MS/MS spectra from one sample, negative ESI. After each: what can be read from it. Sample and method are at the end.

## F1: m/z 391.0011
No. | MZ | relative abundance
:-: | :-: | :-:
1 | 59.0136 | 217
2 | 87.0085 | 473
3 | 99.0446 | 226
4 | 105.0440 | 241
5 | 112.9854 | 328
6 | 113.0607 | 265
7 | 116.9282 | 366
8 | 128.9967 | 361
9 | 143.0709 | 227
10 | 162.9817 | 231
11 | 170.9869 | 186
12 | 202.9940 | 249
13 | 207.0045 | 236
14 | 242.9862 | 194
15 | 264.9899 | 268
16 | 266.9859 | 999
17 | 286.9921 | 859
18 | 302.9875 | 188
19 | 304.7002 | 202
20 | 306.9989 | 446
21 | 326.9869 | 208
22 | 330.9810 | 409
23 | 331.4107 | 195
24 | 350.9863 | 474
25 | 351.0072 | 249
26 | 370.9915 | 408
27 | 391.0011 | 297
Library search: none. No confident formula. Eluted at 13.6 min. Energy setting: 20.

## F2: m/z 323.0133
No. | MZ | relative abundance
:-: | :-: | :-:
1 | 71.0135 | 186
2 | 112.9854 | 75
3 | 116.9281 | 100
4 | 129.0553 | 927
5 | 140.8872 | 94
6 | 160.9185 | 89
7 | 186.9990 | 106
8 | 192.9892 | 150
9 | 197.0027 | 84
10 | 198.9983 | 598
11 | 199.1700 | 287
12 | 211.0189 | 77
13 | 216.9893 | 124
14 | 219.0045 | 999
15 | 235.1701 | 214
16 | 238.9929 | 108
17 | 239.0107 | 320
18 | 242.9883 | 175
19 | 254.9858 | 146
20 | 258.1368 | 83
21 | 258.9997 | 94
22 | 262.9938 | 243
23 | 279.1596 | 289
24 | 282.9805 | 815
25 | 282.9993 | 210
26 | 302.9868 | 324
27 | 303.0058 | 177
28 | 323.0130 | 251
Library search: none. No confident formula. The spectrum may be mixed. Eluted at 13.5 min. Energy setting: 20.

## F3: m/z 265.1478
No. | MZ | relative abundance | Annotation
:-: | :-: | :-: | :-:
1 | 68.9954 | 24 | 
2 | 96.9597 | 999 | HO4S-
3 | 178.9919 | 23 | 
4 | 265.1472 | 71 | C12H25O4S- (precursor)
[M-H]- of C12H26O4S; probably Dodecyl sulfate, CCCCCCCCCCCCOS(=O)(=O)O or a near isomer. Likely class: Organic sulfuric acids and derivatives. Eluted at 13.6 min. Energy setting: 35.
Candidates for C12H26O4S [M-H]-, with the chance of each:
- Dodecyl sulfate, CCCCCCCCCCCCOS(=O)(=O)O (0.79)
- something else (0.21)

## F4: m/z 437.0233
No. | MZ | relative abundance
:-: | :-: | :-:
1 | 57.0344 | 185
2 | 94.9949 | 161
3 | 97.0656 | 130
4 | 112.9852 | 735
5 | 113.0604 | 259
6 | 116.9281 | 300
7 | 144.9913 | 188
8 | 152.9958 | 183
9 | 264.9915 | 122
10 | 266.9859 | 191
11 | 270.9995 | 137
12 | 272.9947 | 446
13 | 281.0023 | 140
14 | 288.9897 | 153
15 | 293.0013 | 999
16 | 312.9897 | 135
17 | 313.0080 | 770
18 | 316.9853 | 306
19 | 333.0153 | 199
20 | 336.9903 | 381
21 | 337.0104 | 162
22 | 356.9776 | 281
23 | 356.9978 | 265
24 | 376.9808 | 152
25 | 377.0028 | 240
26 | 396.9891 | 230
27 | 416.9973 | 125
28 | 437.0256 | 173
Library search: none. No confident formula. The spectrum may be mixed. Eluted at 13.5 min. Energy setting: 20.

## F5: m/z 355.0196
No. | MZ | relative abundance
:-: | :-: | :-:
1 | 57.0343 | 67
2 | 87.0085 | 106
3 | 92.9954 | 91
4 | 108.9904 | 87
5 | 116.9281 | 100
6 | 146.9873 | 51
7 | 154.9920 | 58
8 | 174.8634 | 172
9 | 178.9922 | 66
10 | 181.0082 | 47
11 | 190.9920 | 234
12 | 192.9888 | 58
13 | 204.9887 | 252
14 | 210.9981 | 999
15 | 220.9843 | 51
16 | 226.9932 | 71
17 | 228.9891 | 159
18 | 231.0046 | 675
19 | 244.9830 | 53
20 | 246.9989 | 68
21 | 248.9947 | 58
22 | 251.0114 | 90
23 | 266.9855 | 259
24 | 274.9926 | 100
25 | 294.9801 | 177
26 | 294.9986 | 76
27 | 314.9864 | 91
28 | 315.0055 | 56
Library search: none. No confident formula. The spectrum may be mixed. Eluted at 13.7 min. Energy setting: 35.

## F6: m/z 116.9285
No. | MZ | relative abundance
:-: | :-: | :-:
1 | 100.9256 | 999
Reads as inorganic or metal-containing ion. Eluted at 13.6 min. Energy setting: 45.

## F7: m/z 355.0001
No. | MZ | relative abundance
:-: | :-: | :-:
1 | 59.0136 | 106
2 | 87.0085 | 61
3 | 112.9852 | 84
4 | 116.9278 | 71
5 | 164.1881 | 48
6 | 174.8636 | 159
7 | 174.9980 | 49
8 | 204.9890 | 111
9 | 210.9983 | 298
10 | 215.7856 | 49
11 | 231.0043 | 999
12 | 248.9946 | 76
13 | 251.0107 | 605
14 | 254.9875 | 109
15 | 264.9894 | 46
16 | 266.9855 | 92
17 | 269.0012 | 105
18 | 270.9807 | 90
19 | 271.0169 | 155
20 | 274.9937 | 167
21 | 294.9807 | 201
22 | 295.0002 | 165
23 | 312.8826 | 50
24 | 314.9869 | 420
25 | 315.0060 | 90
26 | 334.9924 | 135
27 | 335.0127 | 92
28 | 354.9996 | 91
Reads as metal adduct ion. The spectrum may be mixed. Eluted at 13.5 min. Energy setting: 20.

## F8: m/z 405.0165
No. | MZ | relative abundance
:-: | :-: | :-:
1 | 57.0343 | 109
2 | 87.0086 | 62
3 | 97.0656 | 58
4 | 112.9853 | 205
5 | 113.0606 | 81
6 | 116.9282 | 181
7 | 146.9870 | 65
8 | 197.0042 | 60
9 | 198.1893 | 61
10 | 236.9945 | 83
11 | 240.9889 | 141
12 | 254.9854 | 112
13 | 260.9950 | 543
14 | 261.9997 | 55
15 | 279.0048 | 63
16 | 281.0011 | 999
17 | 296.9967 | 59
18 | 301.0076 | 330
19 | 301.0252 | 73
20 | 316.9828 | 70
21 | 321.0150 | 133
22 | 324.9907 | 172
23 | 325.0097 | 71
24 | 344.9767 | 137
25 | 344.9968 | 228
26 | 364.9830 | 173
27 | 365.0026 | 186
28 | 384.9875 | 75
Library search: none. No confident formula. Eluted at 13.7 min. Energy setting: 20.

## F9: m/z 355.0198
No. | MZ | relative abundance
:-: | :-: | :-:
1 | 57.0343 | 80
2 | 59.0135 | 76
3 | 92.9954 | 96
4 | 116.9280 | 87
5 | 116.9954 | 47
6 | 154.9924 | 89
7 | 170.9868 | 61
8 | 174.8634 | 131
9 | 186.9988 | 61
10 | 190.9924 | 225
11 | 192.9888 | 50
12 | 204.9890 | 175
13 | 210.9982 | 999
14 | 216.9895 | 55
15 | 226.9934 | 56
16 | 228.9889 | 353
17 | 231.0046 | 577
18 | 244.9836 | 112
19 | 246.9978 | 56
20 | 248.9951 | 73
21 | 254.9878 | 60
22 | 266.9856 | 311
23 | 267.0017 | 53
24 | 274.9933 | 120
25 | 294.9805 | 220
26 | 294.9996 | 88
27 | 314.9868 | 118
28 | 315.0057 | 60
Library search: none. No confident formula. The spectrum may be mixed. Eluted at 13.5 min. Energy setting: 35.

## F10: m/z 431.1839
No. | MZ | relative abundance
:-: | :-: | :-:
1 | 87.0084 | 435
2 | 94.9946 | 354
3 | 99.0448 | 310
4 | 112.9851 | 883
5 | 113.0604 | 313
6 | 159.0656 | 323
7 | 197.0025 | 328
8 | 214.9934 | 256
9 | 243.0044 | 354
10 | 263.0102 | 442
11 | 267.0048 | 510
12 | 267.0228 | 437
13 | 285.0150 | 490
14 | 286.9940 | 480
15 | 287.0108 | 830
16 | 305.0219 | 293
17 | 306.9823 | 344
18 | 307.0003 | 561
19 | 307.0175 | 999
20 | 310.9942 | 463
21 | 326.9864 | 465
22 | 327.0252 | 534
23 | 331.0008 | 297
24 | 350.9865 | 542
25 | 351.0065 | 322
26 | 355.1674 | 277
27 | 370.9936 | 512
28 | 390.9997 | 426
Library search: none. No confident formula. The spectrum may be mixed. Eluted at 13.5 min. Energy setting: 20.

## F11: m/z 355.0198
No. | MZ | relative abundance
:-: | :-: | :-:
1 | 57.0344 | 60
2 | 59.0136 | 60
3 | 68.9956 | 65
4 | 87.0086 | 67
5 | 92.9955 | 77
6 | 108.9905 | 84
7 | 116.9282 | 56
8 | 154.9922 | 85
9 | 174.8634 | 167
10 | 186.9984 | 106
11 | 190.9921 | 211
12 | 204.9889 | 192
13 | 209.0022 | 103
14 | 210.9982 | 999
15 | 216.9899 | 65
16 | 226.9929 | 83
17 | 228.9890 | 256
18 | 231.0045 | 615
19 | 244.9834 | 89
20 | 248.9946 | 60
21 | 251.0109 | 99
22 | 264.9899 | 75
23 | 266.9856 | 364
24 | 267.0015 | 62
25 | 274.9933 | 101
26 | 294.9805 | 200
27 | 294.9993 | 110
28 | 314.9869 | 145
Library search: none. No confident formula. The spectrum may be mixed. Eluted at 13.6 min. Energy setting: 35.

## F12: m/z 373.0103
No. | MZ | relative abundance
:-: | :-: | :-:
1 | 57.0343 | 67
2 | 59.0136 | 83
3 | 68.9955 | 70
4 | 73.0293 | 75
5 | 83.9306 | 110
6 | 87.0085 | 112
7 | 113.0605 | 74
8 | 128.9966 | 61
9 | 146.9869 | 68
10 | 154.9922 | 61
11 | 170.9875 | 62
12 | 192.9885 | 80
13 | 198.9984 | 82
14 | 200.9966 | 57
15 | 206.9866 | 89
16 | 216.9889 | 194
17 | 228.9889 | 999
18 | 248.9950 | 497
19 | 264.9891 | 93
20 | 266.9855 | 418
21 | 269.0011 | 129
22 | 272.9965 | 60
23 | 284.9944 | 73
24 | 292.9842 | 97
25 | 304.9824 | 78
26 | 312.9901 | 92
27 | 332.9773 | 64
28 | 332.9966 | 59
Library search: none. No confident formula. Eluted at 13.6 min. Energy setting: 35.

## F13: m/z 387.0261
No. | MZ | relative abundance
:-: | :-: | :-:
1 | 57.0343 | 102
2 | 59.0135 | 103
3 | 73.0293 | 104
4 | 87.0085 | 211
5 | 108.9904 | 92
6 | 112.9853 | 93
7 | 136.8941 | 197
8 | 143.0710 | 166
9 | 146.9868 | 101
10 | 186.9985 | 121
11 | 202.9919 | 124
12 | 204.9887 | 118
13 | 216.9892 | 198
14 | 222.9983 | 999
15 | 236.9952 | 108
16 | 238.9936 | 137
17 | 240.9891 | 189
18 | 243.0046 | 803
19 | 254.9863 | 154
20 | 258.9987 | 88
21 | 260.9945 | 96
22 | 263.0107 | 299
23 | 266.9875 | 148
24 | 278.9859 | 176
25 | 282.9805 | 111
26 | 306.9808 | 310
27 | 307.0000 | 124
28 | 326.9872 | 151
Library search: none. No confident formula. The spectrum may be mixed. Eluted at 13.6 min. Energy setting: 35.

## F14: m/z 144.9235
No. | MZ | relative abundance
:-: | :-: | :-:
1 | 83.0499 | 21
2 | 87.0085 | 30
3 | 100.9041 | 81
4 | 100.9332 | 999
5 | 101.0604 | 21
Reads as inorganic or metal-containing ion. Eluted at 13.8 min. Energy setting: 20.

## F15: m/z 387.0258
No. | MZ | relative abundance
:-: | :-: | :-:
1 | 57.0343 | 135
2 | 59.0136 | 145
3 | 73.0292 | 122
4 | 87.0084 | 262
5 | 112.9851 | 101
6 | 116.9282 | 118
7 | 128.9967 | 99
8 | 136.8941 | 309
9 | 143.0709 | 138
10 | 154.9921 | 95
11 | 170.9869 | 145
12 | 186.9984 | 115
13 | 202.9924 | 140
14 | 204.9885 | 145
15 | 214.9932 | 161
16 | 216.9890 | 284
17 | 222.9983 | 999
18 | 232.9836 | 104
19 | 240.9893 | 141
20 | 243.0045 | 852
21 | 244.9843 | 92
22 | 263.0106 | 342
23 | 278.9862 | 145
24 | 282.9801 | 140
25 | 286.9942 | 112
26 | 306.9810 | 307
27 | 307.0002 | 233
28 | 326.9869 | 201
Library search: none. No confident formula. The spectrum may be mixed. Eluted at 13.7 min. Energy setting: 35.

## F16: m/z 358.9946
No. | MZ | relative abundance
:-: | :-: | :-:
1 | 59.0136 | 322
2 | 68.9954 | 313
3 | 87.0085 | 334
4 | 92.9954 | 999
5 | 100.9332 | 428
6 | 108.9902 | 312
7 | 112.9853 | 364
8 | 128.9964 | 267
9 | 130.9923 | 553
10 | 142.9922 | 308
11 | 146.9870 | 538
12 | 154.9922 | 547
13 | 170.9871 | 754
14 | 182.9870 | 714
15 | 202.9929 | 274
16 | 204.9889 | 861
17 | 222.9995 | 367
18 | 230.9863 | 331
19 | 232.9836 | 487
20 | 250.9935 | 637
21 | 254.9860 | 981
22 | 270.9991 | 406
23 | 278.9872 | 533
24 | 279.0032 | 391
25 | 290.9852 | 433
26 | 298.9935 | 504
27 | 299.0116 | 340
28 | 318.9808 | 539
Reads as metal adduct ion. Eluted at 13.5 min. Energy setting: 35.

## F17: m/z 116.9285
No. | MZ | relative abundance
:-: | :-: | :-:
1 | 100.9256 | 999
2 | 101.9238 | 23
Reads as inorganic or metal-containing ion. Eluted at 13.7 min. Energy setting: 45.

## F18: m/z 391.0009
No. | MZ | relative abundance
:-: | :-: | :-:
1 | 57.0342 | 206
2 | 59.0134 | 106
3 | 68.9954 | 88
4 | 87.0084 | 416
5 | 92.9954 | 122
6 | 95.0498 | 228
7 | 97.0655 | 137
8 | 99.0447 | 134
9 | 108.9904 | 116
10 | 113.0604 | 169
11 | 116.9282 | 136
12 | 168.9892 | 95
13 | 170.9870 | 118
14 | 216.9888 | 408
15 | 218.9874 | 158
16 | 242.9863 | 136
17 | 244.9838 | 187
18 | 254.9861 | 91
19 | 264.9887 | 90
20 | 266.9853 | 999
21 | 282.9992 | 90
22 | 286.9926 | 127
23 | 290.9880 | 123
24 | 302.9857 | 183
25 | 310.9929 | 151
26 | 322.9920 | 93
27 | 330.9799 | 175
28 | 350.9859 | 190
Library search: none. No confident formula. The spectrum may be mixed. Eluted at 13.7 min. Energy setting: 35.

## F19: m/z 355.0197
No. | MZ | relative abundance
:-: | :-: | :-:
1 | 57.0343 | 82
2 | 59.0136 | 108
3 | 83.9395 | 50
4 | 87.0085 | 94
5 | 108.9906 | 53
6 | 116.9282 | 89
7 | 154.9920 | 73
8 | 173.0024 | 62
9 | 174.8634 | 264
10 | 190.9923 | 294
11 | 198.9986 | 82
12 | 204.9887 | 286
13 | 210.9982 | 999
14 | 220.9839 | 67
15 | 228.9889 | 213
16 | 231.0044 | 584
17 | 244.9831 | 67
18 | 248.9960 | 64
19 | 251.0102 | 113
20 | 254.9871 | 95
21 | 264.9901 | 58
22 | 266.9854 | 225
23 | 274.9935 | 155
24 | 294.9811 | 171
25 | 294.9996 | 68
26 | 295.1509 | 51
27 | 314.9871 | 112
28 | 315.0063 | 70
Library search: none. No confident formula. The spectrum may be mixed. Eluted at 13.7 min. Energy setting: 35.

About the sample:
Organism or sample type: Homo sapiens
Acquired on: Thermo Orbitrap Fusion Lumos Tribrid
Preparation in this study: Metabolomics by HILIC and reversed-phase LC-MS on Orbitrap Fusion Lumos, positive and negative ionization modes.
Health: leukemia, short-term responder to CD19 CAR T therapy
Method: reversed-phase negative mode
Treatment: untreated control
Material: CAR-T cells
Title: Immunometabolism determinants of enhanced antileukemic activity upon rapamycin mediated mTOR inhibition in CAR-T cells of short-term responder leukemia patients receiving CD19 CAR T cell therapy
